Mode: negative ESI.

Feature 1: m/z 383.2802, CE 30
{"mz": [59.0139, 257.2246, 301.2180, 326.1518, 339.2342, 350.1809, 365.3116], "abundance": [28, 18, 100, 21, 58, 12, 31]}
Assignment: Best ion formula, uncertain: C22H39O5-. This scan alone may not settle the call. The spectrum may be mixed. Observed at 3.7 min.

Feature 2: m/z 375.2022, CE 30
{"mz": [59.0101, 59.0138, 68.0682, 87.0085, 93.8668, 113.0609, 131.1593, 235.2948], "abundance": [16, 100, 11, 20, 14, 13, 13, 12], "annotation": ["", "C2H3O2-", "", "C3H3O3-", "", "C6H9O2-", "", ""]}
Assignment: The ion is C18H31O8-. This scan alone may not settle the call. The spectrum may be mixed. Observed at 3.7 min.

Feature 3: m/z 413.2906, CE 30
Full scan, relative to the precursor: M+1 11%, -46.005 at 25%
{"mz": [59.0138, 199.1710, 223.2628, 379.3228, 395.3168], "abundance": [100, 40, 8, 17, 19], "annotation": ["C2H3O2-", "C12H23O2-", "", "", ""]}
Assignment: Best ion formula, uncertain: C23H41O6-. This scan alone may not settle the call. Observed at 3.7 min.

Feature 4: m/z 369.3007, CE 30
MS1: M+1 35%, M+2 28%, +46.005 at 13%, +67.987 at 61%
{"mz": [59.0138, 62.4606, 68.0256, 75.0953, 88.6773, 103.1619], "abundance": [100, 4, 3, 4, 4, 4], "annotation": ["C2H3O2-", "", "", "", "", ""]}
Assignment: Likely formula C22H42O4 ([M-H]-, ion C22H41O4-). Observed at 3.7 min.

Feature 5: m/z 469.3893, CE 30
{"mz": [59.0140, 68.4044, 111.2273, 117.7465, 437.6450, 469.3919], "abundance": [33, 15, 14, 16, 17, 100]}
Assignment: Best ion formula, uncertain: C28H53O5-. This scan alone may not settle the call. The spectrum may be mixed. Observed at 3.7 min.

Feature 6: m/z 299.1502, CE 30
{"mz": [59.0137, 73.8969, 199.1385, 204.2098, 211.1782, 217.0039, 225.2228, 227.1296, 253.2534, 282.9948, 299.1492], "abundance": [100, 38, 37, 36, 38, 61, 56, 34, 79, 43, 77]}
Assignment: Best ion formula, uncertain: C15H23O6-. Another ion of the same compound would help confirm this. The spectrum may be mixed. Observed at 3.7 min.

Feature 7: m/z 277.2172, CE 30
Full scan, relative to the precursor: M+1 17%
{"mz": [59.0138, 217.1083, 233.2269, 259.2054, 277.2173], "abundance": [2, 1, 1, 1, 100], "annotation": ["C2H3O2-", "", "C17H29- (loss of CO2)", "", "C18H29O2- (precursor)"]}
Assignment: A weak lead: FA 18:3, C18H30O2, [M-H]-. Observed at 3.7 min.

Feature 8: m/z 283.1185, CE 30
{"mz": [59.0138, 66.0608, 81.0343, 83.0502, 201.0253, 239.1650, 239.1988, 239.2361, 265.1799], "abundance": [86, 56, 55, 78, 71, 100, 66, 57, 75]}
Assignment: The ion is C14H19O6-. This scan alone may not settle the call. The spectrum may be mixed. Observed at 3.7 min.

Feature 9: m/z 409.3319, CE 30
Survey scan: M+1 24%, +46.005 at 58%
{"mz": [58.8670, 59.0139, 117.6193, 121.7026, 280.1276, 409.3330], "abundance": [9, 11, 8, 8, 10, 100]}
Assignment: The ion is C25H45O4-. This scan alone may not settle the call. Observed at 3.7 min.

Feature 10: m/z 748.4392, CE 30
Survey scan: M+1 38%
{"mz": [109.0658, 112.9857, 153.0558, 171.0669, 266.2854, 295.2643, 323.3694, 482.6963, 520.3413, 674.4033, 725.2650], "abundance": [86, 12, 59, 22, 13, 100, 12, 11, 26, 72, 12], "annotation": ["C7H9O-", "", "C8H9O3-", "C8H11O4-", "C18H36N-", "C19H35O2-", "", "", "C26H51NO7P-", "C34H61NO10P- (loss of C3H6O2)", ""]}
Assignment: Best ion formula, uncertain: C37H67NO12P-. Observed at 3.7 min.

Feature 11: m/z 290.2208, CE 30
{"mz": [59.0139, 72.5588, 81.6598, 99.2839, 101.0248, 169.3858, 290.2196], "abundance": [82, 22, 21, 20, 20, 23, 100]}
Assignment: Best ion formula, uncertain: C19H29O2-. The selected precursor is its M+1 isotope peak. Observed at 3.7 min.

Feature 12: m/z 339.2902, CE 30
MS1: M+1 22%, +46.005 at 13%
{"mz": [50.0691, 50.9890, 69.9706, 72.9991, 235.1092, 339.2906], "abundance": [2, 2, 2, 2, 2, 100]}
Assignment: Best ion formula, uncertain: C21H39O3-. Observed at 3.7 min.

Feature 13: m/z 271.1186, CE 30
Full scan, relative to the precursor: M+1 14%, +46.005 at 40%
{"mz": [56.9093, 59.0138, 87.0091, 87.8986, 199.1378, 271.1194], "abundance": [25, 46, 38, 27, 25, 100], "annotation": ["", "C2H3O2-", "C3H3O3-", "", "", "C13H19O6- (precursor)"]}
Assignment: Best ion formula, uncertain: C13H19O6-. Observed at 3.7 min.

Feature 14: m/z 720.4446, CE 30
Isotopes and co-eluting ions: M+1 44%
{"mz": [157.0869, 171.1032, 281.2480, 282.2524, 506.3292, 646.4100], "abundance": [100, 25, 51, 6, 11, 23], "annotation": ["C8H13O3-", "C9H15O3-", "C18H33O2-", "", "", "C33H61NO9P- (loss of C3H6O2)"]}
Assignment: A weak lead: PC 26:2;O, C34H64NO9P, [M+CH3COO]-. Observed at 3.7 min.

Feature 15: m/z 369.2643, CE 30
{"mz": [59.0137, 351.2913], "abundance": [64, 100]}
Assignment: Best ion formula, uncertain: C21H37O5-. This scan alone may not settle the call. The spectrum may be mixed. Observed at 3.7 min.

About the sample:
Instrument: Thermo Orbitrap ID-X Tribrid
Run type: pooled QC
Method: negative mode lipidomics, C18
Sample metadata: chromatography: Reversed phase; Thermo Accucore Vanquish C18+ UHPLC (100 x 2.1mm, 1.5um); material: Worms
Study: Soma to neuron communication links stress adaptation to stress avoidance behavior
